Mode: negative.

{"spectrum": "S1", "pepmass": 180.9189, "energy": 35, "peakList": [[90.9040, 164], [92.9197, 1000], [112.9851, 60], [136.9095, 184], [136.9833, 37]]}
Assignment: Reads as inorganic or metal-containing ion. (p = 0.80) The spectrum may be mixed. It comes off at 0.1 min.

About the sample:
Sample origin: Vibrio cholerae
Acquired on: Thermo Fusion Orbitrap
Strain: N16961 background
Material: bacterial cells
Method: rp neg
Run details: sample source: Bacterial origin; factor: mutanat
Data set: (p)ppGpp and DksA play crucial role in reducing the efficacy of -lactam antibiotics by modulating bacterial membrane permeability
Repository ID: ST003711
